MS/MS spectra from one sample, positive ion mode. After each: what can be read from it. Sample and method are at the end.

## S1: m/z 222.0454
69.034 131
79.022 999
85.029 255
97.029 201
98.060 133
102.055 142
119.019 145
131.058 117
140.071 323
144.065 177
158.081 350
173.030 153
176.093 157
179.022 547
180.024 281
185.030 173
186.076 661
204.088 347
Low-mass fragments fit 85.029 C4H5O2+. Observed at 0.3 min.

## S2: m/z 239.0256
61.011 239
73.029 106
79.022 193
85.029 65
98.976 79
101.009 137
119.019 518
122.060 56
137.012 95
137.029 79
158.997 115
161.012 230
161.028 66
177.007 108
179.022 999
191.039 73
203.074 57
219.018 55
No annotation. Observed at 0.3 min.

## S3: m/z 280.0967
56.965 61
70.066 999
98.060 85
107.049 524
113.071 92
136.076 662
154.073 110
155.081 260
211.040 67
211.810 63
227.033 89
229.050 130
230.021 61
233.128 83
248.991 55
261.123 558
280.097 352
Low-mass fragments fit 155.081 C7H11N2O2+, 113.071 C5H9N2O+, 107.049 C7H7O+, 98.060 C5H8NO+. Observed at 0.9 min.

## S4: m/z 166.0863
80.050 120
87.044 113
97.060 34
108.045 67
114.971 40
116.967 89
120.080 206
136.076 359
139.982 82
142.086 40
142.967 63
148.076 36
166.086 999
Ion C9H12NO2+, likely [M+H]+ of C9H11NO2; structure open. Observed at 1.1 min.
Assigned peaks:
  80.050 C5H6N+ loss of C4H6O2
  87.044 C4H7O2+ loss of C5H5N
  108.045 C6H6NO+ loss of C3H6O
  120.080 C8H10N+ loss of CH2O2
  136.076 C8H10NO+ loss of CH2O
  148.076 C9H10NO+ loss of H2O
  166.086 C9H12NO2+ precursor
Chance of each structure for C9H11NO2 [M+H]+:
  4-Hydroxy-1-(3-pyridinyl)-1-butanone, O=C(CCCO)c1cccnc1 0.13
  none of these 0.87

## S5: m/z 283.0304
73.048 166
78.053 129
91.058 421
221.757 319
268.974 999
Reads as inorganic or metal-containing ion. This scan alone may not settle the call. Observed at 3.0 min.

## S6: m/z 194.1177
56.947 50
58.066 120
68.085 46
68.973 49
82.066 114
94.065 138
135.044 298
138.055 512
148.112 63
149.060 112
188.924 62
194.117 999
Ion C11H16NO2+, likely [M+H]+ of C11H15NO2; structure open. Observed at 3.1 min.
Assigned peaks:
  58.066 C3H8N+ loss of C8H8O2
  82.066 C5H8N+ loss of C6H8O2
  94.065 C6H8N+ loss of C5H8O2
  135.044 C8H7O2+ loss of C3H9N
  138.055 C7H8NO2+ loss of C4H8
  148.112 C10H14N+ loss of CH2O2
  149.060 C9H9O2+ loss of C2H7N
  194.117 C11H16NO2+ precursor

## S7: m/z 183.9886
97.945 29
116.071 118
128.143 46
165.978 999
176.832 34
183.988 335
Ion C7H6NOS2+, likely [M+H]+ of C7H5NOS2; structure open. Observed at 3.3 min.
Assigned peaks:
  165.978 C7H4NS2+ loss of H2O
  183.988 C7H6NOS2+ precursor

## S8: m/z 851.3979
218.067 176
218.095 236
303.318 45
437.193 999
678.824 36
Best ion formula, uncertain: C48H60NaO12+. This ion alone may not settle the call. Observed at 5.3 min.
Assigned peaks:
  218.095 C13H14O3+•
  437.193 C24H30NaO6+

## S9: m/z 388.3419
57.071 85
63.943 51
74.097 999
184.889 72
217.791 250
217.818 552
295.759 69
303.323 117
Best ion formula, uncertain: C22H46NO4+. This ion alone may not settle the call. Observed at 6.2 min.
Assigned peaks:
  57.071 C4H9+
  74.097 C4H12N+

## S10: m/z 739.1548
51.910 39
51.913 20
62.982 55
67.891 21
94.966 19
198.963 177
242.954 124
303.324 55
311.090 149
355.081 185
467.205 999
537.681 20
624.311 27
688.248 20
Formula candidates: C22H36N4O22P+ 0.44. Observed at 8.1 min.

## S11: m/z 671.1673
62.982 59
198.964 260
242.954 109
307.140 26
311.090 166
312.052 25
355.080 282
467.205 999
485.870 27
Formula candidates: C22H37N2NaO18P+ 0.15. Observed at 8.2 min.

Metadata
Organisms in the study include: Botrytis cinerea, Bacillus subtilis
Mass spectrometer: Q Exactive HF
Method: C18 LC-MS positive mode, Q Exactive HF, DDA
Study: Botrytis-Bacillus - Interaction
Repository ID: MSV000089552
